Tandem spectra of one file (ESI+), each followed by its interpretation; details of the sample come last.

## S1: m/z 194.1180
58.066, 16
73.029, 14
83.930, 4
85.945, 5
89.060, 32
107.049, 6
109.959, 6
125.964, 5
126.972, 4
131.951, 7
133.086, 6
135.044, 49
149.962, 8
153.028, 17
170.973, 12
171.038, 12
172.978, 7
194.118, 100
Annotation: Best ion formula, uncertain: C11H16NO2+. tR 0.0 min.
Assigned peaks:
- 194.118 = C11H16NO2+ precursor
- 135.044 = C8H7O2+
- 107.049 = C7H7O+
- 73.029 = C3H5O2+
- 58.066 = C3H8N+
Ranked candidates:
- (4-carboxyphenyl)methyl-trimethylazanium, C[N+](C)(C)Cc1ccc(C(=O)O)cc1 as [M]+, p=19%
- (3-carboxyphenyl)methyl-trimethylazanium, C[N+](C)(C)Cc1cccc(C(=O)O)c1 as [M]+, p=7%
- 1,3-Benzodioxolylbutanamine, CCC(N)Cc1ccc2c(c1)OCO2 as [M+H]+, p=6%
- none of these, p=68%

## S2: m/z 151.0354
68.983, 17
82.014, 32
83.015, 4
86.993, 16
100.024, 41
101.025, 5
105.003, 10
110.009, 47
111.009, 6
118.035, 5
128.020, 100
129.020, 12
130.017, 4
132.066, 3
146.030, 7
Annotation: Likely magnesium adduct ion: MgC5H7N2O2+. tR 0.2 min.

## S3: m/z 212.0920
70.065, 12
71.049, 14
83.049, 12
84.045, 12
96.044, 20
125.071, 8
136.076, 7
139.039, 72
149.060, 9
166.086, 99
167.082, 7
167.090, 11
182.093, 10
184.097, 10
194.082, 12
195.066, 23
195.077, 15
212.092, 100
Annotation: Tentatively methyldopa, CC(N)(Cc1ccc(O)c(O)c1)C(=O)O or a related isomer (C10H13NO4, [M+H]+). tR 0.5 min.
Assigned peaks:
- 212.092 = C10H14NO4+ precursor
- 195.066 = C10H11O4+
- 194.082 = C10H12NO3+
- 184.097 = C9H14NO3+
- 166.086 = C9H12NO2+
- 149.060 = C9H9O2+
- 139.039 = C7H7O3+
- 136.076 = C8H10NO+
- 96.044 = C5H6NO+
- 84.045 = C4H6NO+
- 83.049 = C5H7O+
- 71.049 = C4H7O+
- 70.065 = C4H8N+
Ranked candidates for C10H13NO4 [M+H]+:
- methyldopa, CC(N)(Cc1ccc(O)c(O)c1)C(=O)O, p=36%
- [(2R)-2-amino-1-(3,4-dihydroxyphenyl)propan-2-yl] formate, CC(N)(Cc1ccc(O)c(O)c1)OC=O, p=14%
- 2-amino-3-(2,3-dihydroxyphenyl)-2-methylpropanoic acid, CC(N)(Cc1cccc(O)c1O)C(=O)O, p=6%
- none of these, p=44%

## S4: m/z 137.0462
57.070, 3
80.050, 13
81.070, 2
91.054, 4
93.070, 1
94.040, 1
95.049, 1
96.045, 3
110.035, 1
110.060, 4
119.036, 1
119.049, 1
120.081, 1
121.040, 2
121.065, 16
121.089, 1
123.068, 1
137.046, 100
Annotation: Ion C5H5N4O+, likely [M+H]+ of C5H4N4O; structure open. tR 0.5 min.

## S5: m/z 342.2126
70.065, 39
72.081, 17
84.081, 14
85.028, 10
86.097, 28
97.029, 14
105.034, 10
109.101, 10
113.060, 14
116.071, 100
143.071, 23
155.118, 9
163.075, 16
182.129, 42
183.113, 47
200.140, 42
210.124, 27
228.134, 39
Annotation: Tentative formulas, best first: C15H28N5O4+ (100% of fragment height). Small ions: 155.118 C8H15N2O+, 116.071 C5H10NO2+, 113.060 C6H9O2+, 109.101 C8H13+, 97.029 C5H5O2+, 86.097 C5H12N+, 85.028 C4H5O2+, 84.081 C5H10N+, 72.081 C4H10N+, 70.065 C4H8N+. tR 0.6 min.

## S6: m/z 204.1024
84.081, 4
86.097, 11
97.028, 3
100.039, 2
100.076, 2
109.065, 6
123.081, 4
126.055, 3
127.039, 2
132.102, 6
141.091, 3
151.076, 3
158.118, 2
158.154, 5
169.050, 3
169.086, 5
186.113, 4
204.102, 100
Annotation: Best ion formula, uncertain: C12H14NO2+. tR 0.7 min.

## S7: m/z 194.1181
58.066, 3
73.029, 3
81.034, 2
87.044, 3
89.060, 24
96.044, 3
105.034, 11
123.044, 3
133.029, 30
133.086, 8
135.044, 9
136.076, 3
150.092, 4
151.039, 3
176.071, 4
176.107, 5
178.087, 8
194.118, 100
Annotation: Best ion formula, uncertain: C11H16NO2+. tR 0.7 min.
Assigned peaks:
- 194.118 = C11H16NO2+ precursor
- 178.087 = C10H12NO2+
- 176.107 = C11H14NO+
- 150.092 = C9H12NO+
- 136.076 = C8H10NO+
- 135.044 = C8H7O2+
- 123.044 = C7H7O2+
- 105.034 = C7H5O+
- 96.044 = C5H6NO+
- 87.044 = C4H7O2+
- 81.034 = C5H5O+
- 73.029 = C3H5O2+
- 58.066 = C3H8N+

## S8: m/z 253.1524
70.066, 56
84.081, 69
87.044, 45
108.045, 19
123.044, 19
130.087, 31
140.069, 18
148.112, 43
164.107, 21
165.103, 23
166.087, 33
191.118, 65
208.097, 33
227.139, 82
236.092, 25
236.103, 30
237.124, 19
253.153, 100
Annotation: Ion C11H22N2NaO3+, likely [M+Na]+ of C11H22N2O3; structure open. tR 0.7 min.
Assigned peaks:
- 253.153 = C11H22N2NaO3+ precursor
- 166.087 = C9H12NO2+
- 165.103 = C9H13N2O+
- 164.107 = C10H14NO+
- 148.112 = C10H14N+
- 140.069 = C5H11NNaO2+
- 130.087 = C6H12NO2+
- 123.044 = C7H7O2+
- 108.045 = C6H6NO+
- 87.044 = C4H7O2+
- 84.081 = C5H10N+
- 70.066 = C4H8N+

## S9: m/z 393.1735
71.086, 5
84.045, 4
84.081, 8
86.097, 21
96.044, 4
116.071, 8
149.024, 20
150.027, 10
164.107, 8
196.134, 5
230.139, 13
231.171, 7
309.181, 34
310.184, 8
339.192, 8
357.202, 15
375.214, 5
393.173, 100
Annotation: Small ions: 164.107 C10H14NO+, 116.071 C5H10NO2+, 96.044 C5H6NO+, 86.097 C5H12N+, 84.081 C5H10N+, 84.045 C4H6NO+, 71.086 C5H11+. tR 0.8 min.

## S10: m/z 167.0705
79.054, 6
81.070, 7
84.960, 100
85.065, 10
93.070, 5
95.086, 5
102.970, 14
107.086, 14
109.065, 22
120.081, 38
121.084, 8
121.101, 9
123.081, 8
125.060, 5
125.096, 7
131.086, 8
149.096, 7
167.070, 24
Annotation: Small ions: 125.060 C7H9O2+, 123.081 C8H11O+, 109.065 C7H9O+, 107.086 C8H11+, 95.086 C7H11+, 93.070 C7H9+, 85.065 C5H9O+, 81.070 C6H9+, 79.054 C6H7+. tR 0.8 min.

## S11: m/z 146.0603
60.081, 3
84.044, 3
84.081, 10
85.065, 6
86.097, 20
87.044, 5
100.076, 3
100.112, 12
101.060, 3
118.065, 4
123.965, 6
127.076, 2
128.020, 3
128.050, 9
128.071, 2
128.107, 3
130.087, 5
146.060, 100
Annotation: The ion is C9H8NO+. A better scan would help confirm this. tR 0.8 min.

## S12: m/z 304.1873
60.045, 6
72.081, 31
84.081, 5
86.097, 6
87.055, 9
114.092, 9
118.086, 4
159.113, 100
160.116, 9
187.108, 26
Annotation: Tentatively Ser-Val-Val, CC(C)C(NC(=O)C(NC(=O)C(N)CO)C(C)C)C(=O)O or a related isomer (C13H25N3O5, [M+H]+). tR 0.9 min.
Assigned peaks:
- 187.108 = C8H15N2O3+
- 159.113 = C7H15N2O2+
- 118.086 = C5H12NO2+
- 114.092 = C6H12NO+
- 87.055 = C3H7N2O+
- 86.097 = C5H12N+
- 84.081 = C5H10N+
- 72.081 = C4H10N+
- 60.045 = C2H6NO+
Ranked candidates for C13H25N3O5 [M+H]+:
- Ser-Val-Val, CC(C)C(NC(=O)C(NC(=O)C(N)CO)C(C)C)C(=O)O, p=66%
- none of these, p=34%

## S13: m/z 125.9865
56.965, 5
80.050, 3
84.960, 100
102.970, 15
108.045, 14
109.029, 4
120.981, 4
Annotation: Likely calcium adduct ion: CaC3H4NO2+. tR 0.9 min.

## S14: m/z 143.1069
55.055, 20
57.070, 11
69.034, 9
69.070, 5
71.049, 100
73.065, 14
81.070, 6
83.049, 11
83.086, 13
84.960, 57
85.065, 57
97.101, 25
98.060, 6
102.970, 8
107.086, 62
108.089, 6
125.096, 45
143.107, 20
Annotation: Ion C8H15O2+, likely [M+H]+ of C8H14O2; structure open. tR 0.9 min.
Assigned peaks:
- 143.107 = C8H15O2+ precursor
- 125.096 = C8H13O+
- 107.086 = C8H11+
- 97.101 = C7H13+
- 85.065 = C5H9O+
- 83.086 = C6H11+
- 83.049 = C5H7O+
- 81.070 = C6H9+
- 73.065 = C4H9O+
- 71.049 = C4H7O+
- 69.070 = C5H9+
- 69.034 = C4H5O+
- 57.070 = C4H9+
- 55.055 = C4H7+

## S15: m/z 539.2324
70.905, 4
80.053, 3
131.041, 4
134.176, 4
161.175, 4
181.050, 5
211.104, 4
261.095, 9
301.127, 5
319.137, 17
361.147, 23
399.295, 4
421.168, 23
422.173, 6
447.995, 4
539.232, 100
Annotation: Best ion formula, uncertain: C21H40NaO14+. tR 0.9 min.
Assigned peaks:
- 539.232 = C21H40NaO14+ precursor
- 421.168 = C16H30NaO11+
- 361.147 = C14H26NaO9+
- 319.137 = C12H24NaO8+
- 301.127 = C12H22NaO7+
- 261.095 = C9H18NaO7+
- 181.050 = C9H9O4+

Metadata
Species: Homo sapiens
MS platform: Q Exactive
Study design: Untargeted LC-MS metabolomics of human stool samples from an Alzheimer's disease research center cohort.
This injection: material: stool
Title: U19 Stanford ADRC Samples
Repository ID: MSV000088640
